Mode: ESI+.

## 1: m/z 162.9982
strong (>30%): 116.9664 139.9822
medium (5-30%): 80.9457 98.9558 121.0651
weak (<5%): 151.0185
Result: Likely inorganic or metal-containing ion. (p = 0.80). RT 3.8 min.

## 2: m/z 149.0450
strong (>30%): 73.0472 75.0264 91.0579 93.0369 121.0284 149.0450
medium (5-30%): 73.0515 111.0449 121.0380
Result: Small ions: 111.0449 C6H7O2+. RT 4.0 min.

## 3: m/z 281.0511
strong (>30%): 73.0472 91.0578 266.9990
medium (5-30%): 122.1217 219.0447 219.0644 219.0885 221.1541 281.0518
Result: Likely siloxane background ion. (p = 0.95). RT 3.9 min.

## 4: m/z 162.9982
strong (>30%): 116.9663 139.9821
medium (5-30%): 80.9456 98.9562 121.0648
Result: Likely inorganic or metal-containing ion. (p = 0.80). RT 3.6 min.

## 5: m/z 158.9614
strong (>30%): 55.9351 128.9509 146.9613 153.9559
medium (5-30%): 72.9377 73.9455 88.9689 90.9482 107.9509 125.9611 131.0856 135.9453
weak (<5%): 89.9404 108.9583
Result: Likely inorganic or metal-containing ion. (p = 0.80). RT 3.9 min.

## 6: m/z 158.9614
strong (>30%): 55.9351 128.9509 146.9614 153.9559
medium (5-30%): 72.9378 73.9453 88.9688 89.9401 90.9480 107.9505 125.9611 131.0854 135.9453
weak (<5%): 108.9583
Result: Likely inorganic or metal-containing ion. (p = 0.80). RT 3.5 min.

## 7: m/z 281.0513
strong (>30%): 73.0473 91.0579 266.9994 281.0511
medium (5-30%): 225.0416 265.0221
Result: Likely siloxane background ion. (p = 0.95). RT 3.8 min.

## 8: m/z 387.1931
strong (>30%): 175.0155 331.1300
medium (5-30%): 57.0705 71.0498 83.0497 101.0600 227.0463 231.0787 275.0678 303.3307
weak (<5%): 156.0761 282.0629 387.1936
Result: Best ion formula, uncertain: C21H27N2O5+. (p = 0.75). RT 3.5 min.
Peaks:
- 57.0705 = C4H9+
- 71.0498 = C4H7O+
- 83.0497 = C5H7O+
- 101.0600 = C5H9O2+
- 227.0463 = C12H7N2O3+
- 275.0678 = C13H11N2O5+
- 331.1300 = C17H19N2O5+ loss of C4H8
- 387.1936 = C21H27N2O5+ (precursor)

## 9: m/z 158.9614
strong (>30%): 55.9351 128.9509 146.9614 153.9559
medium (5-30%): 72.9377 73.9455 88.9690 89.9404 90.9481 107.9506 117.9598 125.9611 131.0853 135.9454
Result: Likely inorganic or metal-containing ion. (p = 0.80). RT 4.0 min.

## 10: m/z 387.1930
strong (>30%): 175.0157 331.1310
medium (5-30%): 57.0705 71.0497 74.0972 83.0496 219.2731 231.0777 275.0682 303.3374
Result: Best ion formula, uncertain: C21H27N2O5+. (p = 0.75). RT 3.6 min.
Peaks:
- 57.0705 = C4H9+
- 71.0497 = C4H7O+
- 74.0972 = C4H12N+
- 83.0496 = C5H7O+
- 231.0777 = C12H11N2O3+
- 331.1310 = C17H19N2O5+ loss of C4H8

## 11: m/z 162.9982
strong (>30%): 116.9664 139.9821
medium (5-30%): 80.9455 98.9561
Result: Likely inorganic or metal-containing ion. (p = 0.80). RT 3.4 min.

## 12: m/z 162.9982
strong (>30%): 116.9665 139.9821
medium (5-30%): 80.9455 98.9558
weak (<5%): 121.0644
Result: Likely inorganic or metal-containing ion. (p = 0.80). RT 3.5 min.

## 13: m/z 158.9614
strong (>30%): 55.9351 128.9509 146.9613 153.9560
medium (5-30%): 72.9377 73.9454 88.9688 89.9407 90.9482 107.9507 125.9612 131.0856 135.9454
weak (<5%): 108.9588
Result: Likely inorganic or metal-containing ion. (p = 0.80). RT 3.8 min.

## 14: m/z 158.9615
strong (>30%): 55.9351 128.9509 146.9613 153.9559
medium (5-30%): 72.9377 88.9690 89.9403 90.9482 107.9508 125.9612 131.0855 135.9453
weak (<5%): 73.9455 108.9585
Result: Likely inorganic or metal-containing ion. (p = 0.80). RT 3.8 min.

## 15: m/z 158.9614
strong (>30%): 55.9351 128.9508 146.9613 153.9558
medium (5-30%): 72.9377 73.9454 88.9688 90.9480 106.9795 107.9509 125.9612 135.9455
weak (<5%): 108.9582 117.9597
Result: Likely inorganic or metal-containing ion. (p = 0.80). RT 4.1 min.

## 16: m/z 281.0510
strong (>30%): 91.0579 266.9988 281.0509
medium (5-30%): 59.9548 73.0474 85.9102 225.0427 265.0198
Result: Likely siloxane background ion. (p = 0.95). RT 3.4 min.

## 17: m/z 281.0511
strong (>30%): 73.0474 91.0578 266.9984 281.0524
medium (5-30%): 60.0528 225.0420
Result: Likely siloxane background ion. (p = 0.95). RT 4.0 min.

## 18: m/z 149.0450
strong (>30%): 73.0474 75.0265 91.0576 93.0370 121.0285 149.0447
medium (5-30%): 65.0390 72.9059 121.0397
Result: Small ions: 121.0397 C6H5N2O+. RT 3.9 min.

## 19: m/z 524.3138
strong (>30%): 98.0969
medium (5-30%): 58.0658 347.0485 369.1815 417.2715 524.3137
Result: Small ions: 98.0969 C6H12N+, 58.0658 C3H8N+. RT 4.3 min.

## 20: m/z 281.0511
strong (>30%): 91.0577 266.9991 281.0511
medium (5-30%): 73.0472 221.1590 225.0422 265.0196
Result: Likely siloxane background ion. (p = 0.95). RT 3.6 min.

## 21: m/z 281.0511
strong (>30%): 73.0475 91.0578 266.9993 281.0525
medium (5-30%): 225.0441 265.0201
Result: Likely siloxane background ion. (p = 0.95). RT 3.5 min.

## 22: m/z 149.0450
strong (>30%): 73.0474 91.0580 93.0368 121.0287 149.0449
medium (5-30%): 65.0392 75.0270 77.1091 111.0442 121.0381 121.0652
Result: Small ions: 111.0442 C6H7O2+. RT 4.3 min.

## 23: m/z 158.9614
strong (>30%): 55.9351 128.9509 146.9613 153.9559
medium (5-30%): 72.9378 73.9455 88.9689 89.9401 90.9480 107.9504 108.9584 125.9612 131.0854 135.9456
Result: Likely inorganic or metal-containing ion. (p = 0.80). RT 4.2 min.

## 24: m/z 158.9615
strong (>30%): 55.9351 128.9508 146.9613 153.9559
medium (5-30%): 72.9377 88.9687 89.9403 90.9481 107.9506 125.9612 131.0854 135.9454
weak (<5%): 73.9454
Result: Likely inorganic or metal-containing ion. (p = 0.80). RT 3.4 min.

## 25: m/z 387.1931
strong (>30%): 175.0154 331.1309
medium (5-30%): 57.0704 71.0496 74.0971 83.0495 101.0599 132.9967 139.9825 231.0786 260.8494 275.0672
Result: Best ion formula, uncertain: C21H27N2O5+. (p = 0.75). RT 3.7 min.
Peaks:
- 57.0704 = C4H9+
- 71.0496 = C4H7O+
- 74.0971 = C4H12N+
- 83.0495 = C5H7O+
- 101.0599 = C5H9O2+
- 275.0672 = C13H11N2O5+
- 331.1309 = C17H19N2O5+ loss of C4H8

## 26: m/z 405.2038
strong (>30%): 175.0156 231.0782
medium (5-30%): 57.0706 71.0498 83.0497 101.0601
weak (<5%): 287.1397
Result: Tentative formulas, best first: C19H34O7P+ 0.55; C24H30NaO4+ 0.20. The first would be C19H33O7P as [M+H]+. Assuming C19H34O7P+: fragments: 231.0782 C10H16O4P+, 175.0156 C6H8O4P+, 101.0601 C5H9O2+, 83.0497 C5H7O+, 71.0498 C4H7O+, 57.0706 C4H9+. RT 4.3 min.

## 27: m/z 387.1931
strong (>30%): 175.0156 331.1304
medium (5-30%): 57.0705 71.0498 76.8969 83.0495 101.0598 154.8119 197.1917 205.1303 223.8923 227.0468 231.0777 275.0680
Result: Best ion formula, uncertain: C21H27N2O5+. (p = 0.75). RT 3.5 min.
Peaks:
- 57.0705 = C4H9+
- 71.0498 = C4H7O+
- 83.0495 = C5H7O+
- 101.0598 = C5H9O2+
- 227.0468 = C12H7N2O3+
- 231.0777 = C12H11N2O3+
- 275.0680 = C13H11N2O5+
- 331.1304 = C17H19N2O5+ loss of C4H8

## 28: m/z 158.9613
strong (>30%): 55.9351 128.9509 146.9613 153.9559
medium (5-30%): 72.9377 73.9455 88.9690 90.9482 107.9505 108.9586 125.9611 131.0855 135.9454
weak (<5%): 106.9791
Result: Likely inorganic or metal-containing ion. (p = 0.80). RT 3.7 min.

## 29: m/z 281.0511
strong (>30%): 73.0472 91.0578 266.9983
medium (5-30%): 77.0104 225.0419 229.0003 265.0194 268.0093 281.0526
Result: Likely siloxane background ion. (p = 0.95). RT 3.7 min.

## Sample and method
Species: Synechococcus elongatus
Mass spectrometer: Q Exactive HF
Study design: Pulldown of small molecules binding E. coli CutA from cell extracts of Synechococcus elongatus delta cutA or E. coli wild type. Extracts were incubated with CutA or without protein (control), then extracted with ethyl acetate and analysed by LC-MS.
Sample metadata: material: cell extract; treatment: no protein control; genotype: cutA knockout; extract: ethyl acetate, resuspended in 50% methanol
Title: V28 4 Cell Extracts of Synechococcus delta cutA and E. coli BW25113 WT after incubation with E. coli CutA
Tags: Pulldown, CutA
Repository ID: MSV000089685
